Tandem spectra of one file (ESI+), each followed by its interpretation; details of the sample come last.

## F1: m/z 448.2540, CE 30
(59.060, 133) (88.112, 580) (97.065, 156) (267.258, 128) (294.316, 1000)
Low-mass fragments fit 97.065 C6H9O+, 88.112 C5H14N+, 59.060 C2H7N2+. The spectrum may be mixed. It comes off at 270 s.

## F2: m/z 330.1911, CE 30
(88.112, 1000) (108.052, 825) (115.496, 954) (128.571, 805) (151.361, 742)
Tentative composition C16H28NO6+. A better scan would help confirm this. Much of the strong signal is not assigned to this ion. The spectrum may be mixed. It comes off at 270 s.

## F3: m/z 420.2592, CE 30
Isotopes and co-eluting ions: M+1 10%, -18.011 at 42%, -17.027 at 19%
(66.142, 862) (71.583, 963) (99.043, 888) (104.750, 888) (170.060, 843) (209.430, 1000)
Tentative composition C20H38NO8+. A better scan would help confirm this. Much of the strong signal is not assigned to this ion. It comes off at 271 s.

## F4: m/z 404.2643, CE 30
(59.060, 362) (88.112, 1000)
Tentative composition C20H38NO7+. A better scan would help confirm this. The spectrum may be mixed. It comes off at 271 s.
Peak assignments: m/z 88.112 C5H14N+

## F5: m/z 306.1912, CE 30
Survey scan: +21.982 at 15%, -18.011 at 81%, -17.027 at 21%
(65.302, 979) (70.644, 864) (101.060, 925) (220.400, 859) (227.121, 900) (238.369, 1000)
Tentative composition C14H28NO6+. A better scan would help confirm this. Much of the strong signal is not assigned to this ion. It comes off at 271 s.

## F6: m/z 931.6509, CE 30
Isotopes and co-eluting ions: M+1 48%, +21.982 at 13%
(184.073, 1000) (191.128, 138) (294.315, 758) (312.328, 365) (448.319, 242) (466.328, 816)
A weak lead: LPE O-18:1, C23H48NO6P, [2M+H]+. This ion alone may not settle the call. It comes off at 271 s.
Peak assignments: m/z 184.073 C5H15NO4P+; m/z 191.128 C9H19O4+; m/z 294.315 C20H40N+; m/z 448.319 C30H42NO2+; m/z 466.328 C23H49NO6P+

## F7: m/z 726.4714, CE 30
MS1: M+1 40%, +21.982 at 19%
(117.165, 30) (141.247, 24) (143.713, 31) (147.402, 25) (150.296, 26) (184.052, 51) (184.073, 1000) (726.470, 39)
A weak lead: PS O-33:5, C39H68NO9P, [M+H]+. It comes off at 271 s.
Peak assignments: m/z 184.073 C5H15NO4P+; m/z 726.470 C39H69NO9P+ (precursor)

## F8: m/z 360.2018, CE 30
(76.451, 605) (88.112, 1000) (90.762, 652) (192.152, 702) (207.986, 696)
Tentative composition C17H30NO7+. This ion alone may not settle the call. Much of the strong signal is not assigned to this ion. The spectrum may be mixed. It comes off at 271 s.

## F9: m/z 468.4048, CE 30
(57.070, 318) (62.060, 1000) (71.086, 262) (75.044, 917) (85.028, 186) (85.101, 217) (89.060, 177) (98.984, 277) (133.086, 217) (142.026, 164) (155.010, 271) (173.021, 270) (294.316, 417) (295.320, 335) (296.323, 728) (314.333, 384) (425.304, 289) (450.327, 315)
Tentative composition C28H54NO4+. This spectrum alone may not be enough to confirm it. The spectrum may be mixed. It comes off at 271 s.
Peak assignments: m/z 57.070 C4H9+; m/z 71.086 C5H11+; m/z 75.044 C3H7O2+; m/z 85.028 C4H5O2+; m/z 85.101 C6H13+; m/z 142.026 C6H6O4+•; m/z 294.316 C20H40N+

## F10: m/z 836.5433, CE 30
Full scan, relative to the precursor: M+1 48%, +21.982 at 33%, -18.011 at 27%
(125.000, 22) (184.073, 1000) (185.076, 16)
Tentatively CCCc1oc(CCCCCCCCC(=O)OCC(COP(=O)([O-])OCC[N+](C)(C)C)OC(=O)CCCC=CCC=CCC=CCC=CCCCCCO)c(C)c1C or a related isomer (C46H78NO10P, [M+H]+). Class: Glycerophospholipids. It comes off at 272 s.
Peak assignments: m/z 184.073 C5H15NO4P+

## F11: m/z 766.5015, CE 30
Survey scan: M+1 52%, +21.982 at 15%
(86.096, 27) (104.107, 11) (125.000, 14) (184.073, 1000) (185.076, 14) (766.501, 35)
A weak lead: PC 34:6;O, C42H72NO9P, [M+H]+. It comes off at 272 s.
Peak assignments: m/z 184.073 C5H15NO4P+; m/z 766.501 C42H73NO9P+ (precursor)

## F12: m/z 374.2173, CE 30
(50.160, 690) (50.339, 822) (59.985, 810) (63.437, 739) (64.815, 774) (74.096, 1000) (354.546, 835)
Tentative composition C18H32NO7+. A better scan would help confirm this. Much of the strong signal is not assigned to this ion. The spectrum may be mixed. It comes off at 272 s.

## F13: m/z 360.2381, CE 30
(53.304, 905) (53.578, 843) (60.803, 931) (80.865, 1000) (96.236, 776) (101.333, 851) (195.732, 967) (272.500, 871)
Tentative composition C18H34NO6+. A better scan would help confirm this. Much of the strong signal is not assigned to this ion. The spectrum may be mixed. It comes off at 272 s.

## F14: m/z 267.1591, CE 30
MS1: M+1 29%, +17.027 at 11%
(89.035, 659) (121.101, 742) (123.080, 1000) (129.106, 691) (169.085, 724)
Tentative composition C15H23O4+. It comes off at 273 s.
Peak assignments: m/z 121.101 C9H13+; m/z 123.080 C8H11O+; m/z 169.085 C9H13O3+ (C6H10O lost)
Chance of each structure for C15H22O4 [M+H]+: CC(=O)C=CC12OC1(C)C(OC(C)=O)CCC2(C)C 0.28; none of these 0.72

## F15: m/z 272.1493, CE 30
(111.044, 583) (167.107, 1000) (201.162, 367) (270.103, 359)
Tentative composition C13H22NO5+. The spectrum may be mixed. It comes off at 273 s.
Peak assignments: m/z 111.044 C6H7O2+; m/z 167.107 C10H15O2+

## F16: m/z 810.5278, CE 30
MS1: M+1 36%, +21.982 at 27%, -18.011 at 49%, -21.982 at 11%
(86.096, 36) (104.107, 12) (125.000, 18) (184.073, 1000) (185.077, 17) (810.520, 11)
Ion C44H77NO10P+, likely [M+H]+ of C44H76NO10P; structure open. Class: Glycerophospholipids. It comes off at 274 s.
Peak assignments: m/z 184.073 C5H15NO4P+; m/z 810.520 C44H77NO10P+ (precursor)
Chance of each structure: CCCCCCCCCCCCCCCC(=O)OCC(COP(=O)([O-])OCC[N+](C)(C)C)OC(=O)CCCC=CCC1C=CC(=O)C1=CC1OC1CCCCC as [M+H]+ 0.04; CCCCCC=CC=CC(=O)CCCCCCCC(=O)OC(COC(=O)CCCCCCCCc1oc(CCC)c(C)c1C)COP(=O)(O)OCC[N+](C)(C)C as [M+H]+ 0.03; CCC=CCC(O)C=CC=CCCCCCCCC(=O)OC(COC(=O)CCCCCCCCc1oc(CCC)c(C)c1C)COP(=O)(O)OCC[N+](C)(C)C as [M+H]+ 0.03; CCC=CCC(O)C=CC=CCCCCCCCC(=O)OCC(COP(=O)(O)OCC[N+](C)(C)C)OC(=O)CCCCCCCCc1oc(CCC)c(C)c1C as [M+H]+ 0.03; none of these 0.87

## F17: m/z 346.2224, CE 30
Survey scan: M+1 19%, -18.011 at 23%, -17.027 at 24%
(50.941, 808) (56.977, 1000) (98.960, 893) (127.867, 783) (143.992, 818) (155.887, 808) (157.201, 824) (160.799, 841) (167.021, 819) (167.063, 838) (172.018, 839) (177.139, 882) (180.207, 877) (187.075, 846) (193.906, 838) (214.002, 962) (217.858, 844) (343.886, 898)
Tentative composition C17H32NO6+. A better scan would help confirm this. Much of the strong signal is not assigned to this ion. It comes off at 274 s.

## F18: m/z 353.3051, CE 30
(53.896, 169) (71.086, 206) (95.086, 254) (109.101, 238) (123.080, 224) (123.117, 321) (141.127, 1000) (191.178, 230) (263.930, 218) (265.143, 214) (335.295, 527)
Tentative composition C22H41O3+. The spectrum may be mixed. It comes off at 274 s.
Peak assignments: m/z 71.086 C5H11+; m/z 95.086 C7H11+; m/z 109.101 C8H13+; m/z 123.080 C8H11O+; m/z 123.117 C9H15+; m/z 141.127 C9H17O+

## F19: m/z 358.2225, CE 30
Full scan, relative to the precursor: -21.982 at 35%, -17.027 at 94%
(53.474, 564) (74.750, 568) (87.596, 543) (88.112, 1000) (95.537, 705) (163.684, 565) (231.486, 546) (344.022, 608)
Tentative composition C18H32NO6+. A better scan would help confirm this. Much of the strong signal is not assigned to this ion. It comes off at 274 s.

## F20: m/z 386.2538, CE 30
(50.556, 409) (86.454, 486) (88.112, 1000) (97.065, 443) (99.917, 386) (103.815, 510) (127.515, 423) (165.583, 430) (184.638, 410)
Tentative composition C20H36NO6+. Much of the strong signal is not assigned to this ion. The spectrum may be mixed. It comes off at 274 s.

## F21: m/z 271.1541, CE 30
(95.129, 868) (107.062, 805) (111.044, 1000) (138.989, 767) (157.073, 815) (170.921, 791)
The ion is C14H23O5+. This ion alone may not settle the call. Much of the strong signal is not assigned to this ion. The spectrum may be mixed. It comes off at 274 s.

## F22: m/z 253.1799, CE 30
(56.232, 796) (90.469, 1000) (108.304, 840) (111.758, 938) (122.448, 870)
Tentative composition C15H25O3+. A better scan would help confirm this. Much of the strong signal is not assigned to this ion. The spectrum may be mixed. It comes off at 274 s.

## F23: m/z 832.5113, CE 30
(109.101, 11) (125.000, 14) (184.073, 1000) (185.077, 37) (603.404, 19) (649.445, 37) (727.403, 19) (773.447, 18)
Tentative composition C44H76NNaO10P+. This ion alone may not settle the call. The spectrum may be mixed. It comes off at 274 s.

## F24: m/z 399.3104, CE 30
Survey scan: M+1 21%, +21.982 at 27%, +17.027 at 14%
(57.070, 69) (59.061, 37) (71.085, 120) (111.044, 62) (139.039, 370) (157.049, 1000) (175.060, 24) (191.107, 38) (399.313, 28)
Ion C23H43O5+, likely [M+H]+ of C23H42O5; structure open. Class: Fatty Acyls. It comes off at 275 s.
Peak assignments: m/z 57.070 C4H9+; m/z 71.085 C5H11+; m/z 111.044 C6H7O2+; m/z 139.039 C7H7O3+; m/z 157.049 C7H9O4+; m/z 399.313 C23H43O5+ (precursor)

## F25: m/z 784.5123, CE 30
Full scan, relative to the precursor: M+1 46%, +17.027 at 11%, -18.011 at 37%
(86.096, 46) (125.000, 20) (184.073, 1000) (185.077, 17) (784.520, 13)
A weak lead: PC 34:5;O2, C42H74NO10P, [M+H]+. It comes off at 275 s.
Peak assignments: m/z 86.096 C5H12N+; m/z 184.073 C5H15NO4P+; m/z 784.520 C42H75NO10P+ (precursor)

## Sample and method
Sample origin: Caenorhabditis elegans
Acquired on: Thermo Orbitrap ID-X Tribrid
Method: positive mode lipidomics, C18
Medium: NGM plates with OP50, 51 mM NaCl
Genotype: wild type
Material: whole worms (day 1 adults)
Time: day 1 adult
Sample metadata: sample source: C.Elegans tissue
Data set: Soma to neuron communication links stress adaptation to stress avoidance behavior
